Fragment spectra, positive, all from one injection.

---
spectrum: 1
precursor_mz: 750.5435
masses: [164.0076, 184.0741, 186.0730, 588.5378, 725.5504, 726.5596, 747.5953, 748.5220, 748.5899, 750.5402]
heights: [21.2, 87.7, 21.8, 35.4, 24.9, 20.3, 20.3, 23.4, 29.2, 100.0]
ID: Ion formula probably C41H78NNaO7P+. Another ion of the same compound would help confirm this. (p = 0.79). RT = 769 s.
Fragment ions: 164.0076 C2H8NNaO4P+; 186.0730 C6H13NNaO4+; 750.5402 C41H78NNaO7P+ (precursor)

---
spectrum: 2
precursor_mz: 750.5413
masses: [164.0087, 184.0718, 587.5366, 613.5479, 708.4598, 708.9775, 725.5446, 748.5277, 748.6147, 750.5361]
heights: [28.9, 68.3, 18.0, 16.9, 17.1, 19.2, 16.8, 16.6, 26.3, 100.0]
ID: Ion formula probably C41H78NNaO7P+. Another ion of the same compound would help confirm this. (p = 0.76). RT = 771 s

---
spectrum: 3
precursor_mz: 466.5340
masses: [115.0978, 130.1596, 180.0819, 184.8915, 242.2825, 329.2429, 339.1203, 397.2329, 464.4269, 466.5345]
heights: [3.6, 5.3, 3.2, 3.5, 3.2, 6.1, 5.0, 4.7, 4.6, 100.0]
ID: Ion formula probably C32H68N+. A better scan would help confirm this. RT = 785 s

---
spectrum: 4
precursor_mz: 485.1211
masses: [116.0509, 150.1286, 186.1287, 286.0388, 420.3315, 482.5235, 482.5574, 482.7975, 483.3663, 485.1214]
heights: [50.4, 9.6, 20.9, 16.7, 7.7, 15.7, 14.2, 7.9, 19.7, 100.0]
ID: Fragments with one fitting formula: 150.1286 C10H16N+. No formula scored well. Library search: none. RT = 788 s

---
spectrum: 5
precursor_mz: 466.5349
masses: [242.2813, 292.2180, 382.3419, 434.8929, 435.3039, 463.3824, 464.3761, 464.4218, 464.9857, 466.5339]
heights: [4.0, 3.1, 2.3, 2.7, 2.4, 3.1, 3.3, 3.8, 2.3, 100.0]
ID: Ion formula probably C32H68N+. A better scan would help confirm this. RT = 788 s

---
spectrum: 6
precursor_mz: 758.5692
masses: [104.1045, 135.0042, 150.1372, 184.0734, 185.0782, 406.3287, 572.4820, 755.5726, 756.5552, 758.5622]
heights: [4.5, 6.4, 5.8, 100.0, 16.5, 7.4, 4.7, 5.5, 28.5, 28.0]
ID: Probably PC 34:2, C42H80NO8P, as [M+H]+. (p = 0.75). RT = 789 s.
Fragment ions: 406.3287 C25H44NO3+

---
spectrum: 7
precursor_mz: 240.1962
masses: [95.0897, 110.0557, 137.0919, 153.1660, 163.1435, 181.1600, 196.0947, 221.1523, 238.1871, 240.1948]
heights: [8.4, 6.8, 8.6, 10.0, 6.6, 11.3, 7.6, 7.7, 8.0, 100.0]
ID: Ion formula probably C14H26NO2+. A better scan would help confirm this. RT = 809 s

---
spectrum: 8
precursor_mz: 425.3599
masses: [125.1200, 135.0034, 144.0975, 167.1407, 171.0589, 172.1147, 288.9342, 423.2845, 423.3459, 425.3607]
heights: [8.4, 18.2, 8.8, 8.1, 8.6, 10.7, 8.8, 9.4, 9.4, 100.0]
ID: No formula scored well. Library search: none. RT = 812 s

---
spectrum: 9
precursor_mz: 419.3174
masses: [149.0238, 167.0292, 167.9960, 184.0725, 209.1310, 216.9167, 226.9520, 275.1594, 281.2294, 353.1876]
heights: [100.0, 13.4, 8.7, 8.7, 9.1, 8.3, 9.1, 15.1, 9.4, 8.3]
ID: Ion formula probably C26H43O4+. Likely class: Benzene and substituted derivatives. (p = 0.67). RT = 817 s.
Fragment ions: 149.0238 C8H5O3+; 209.1310 C16H17+

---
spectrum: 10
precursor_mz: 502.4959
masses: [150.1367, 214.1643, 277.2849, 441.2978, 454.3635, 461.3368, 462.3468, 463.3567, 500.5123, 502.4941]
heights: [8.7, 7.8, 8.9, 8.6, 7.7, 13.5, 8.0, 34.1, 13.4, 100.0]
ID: Ion formula probably C32H65NNaO+. Another ion of the same compound would help confirm this. RT = 819 s

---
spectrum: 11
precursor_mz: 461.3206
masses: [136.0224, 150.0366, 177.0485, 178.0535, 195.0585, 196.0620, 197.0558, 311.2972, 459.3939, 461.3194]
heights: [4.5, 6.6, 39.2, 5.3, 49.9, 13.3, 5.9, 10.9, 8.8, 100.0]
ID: Likely formula C27H44N2O2S ([M+H]+, ion C27H45N2O2S+). (p = 0.86). RT = 833 s.
Possible structures for C27H44N2O2S [M+H]+ (probability): CCCCCCCCCCCCCCCCCC(=O)OCCNc1nc2ccccc2s1 (in silico) (14%); other (86%)
Fragment ions: 136.0224 C7H6NS+; 150.0366 C8H8NS+; 177.0485 C9H9N2S+; 195.0585 C9H11N2OS+; 311.2972 C20H39O2+ loss of C7H6N2S; 461.3194 C27H45N2O2S+ (precursor)

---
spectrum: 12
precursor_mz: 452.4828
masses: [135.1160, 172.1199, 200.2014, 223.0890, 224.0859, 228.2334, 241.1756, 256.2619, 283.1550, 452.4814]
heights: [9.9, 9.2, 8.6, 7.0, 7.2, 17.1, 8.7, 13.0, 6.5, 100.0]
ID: Formula candidates: C30H62NO+ (score 0.13, explains 34%). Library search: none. RT = 838 s

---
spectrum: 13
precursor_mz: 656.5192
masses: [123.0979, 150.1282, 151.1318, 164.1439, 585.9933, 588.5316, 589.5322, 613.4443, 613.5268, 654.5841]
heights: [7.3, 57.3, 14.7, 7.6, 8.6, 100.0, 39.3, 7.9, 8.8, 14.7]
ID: Fragments with one fitting formula: 164.1439 C11H18N+, 150.1282 C10H16N+. No formula scored well. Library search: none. RT = 839 s

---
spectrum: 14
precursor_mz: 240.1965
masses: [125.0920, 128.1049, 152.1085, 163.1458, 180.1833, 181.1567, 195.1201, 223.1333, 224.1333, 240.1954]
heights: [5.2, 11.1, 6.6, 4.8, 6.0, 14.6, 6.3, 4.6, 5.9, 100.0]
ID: Ion formula probably C14H26NO2+. A better scan would help confirm this. RT = 840 s

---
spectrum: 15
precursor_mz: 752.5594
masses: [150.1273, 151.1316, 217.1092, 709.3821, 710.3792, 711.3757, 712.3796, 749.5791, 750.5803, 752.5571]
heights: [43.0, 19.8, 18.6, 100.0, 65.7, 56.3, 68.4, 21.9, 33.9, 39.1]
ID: Ion formula probably C41H80NNaO7P+. Another ion of the same compound would help confirm this. Some main peaks are unassigned, so the spectrum may be mixed. RT = 840 s

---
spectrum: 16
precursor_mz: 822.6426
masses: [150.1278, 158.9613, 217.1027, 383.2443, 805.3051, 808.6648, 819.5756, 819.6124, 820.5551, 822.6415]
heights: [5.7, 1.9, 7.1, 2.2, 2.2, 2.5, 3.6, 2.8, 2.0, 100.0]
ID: Tentatively the lipid HexCer 40:1;O3 (C46H89NO9, [M+Na]+). Another ion of the same compound would help confirm this. (p = 0.67). RT = 846 s.
Fragment ions: 150.1278 C10H16N+; 383.2443 C21H35O6+; 822.6415 C46H89NNaO9+ (precursor)

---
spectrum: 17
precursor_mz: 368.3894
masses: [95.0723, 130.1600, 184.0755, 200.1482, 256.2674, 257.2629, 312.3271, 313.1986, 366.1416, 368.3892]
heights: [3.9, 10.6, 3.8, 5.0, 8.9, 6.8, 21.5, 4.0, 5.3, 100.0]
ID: Ion formula probably C24H50NO+. RT = 853 s

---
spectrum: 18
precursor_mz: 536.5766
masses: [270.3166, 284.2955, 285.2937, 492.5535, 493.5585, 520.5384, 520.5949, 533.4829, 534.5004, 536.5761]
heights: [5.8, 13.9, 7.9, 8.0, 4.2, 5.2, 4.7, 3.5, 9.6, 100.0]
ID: Ion formula probably C36H74NO+. A better scan would help confirm this. RT = 863 s

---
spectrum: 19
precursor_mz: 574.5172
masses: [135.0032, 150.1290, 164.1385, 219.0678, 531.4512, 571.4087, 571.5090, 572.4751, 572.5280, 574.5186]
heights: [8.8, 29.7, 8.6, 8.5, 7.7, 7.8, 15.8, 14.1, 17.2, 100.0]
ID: Fragments with one fitting formula: 150.1290 C10H16N+. No formula scored well. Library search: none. RT = 867 s

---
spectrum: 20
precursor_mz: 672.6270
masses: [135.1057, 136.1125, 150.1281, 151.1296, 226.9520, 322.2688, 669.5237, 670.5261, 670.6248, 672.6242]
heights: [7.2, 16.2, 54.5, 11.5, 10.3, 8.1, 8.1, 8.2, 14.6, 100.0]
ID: Ion formula C42H83NNaO3+; adduct and structure open. Another ion of the same compound would help confirm this. RT = 868 s

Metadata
Sample origin: Lactobacillus fermentum
Instrument: maXis
Material: biofilm extract
Data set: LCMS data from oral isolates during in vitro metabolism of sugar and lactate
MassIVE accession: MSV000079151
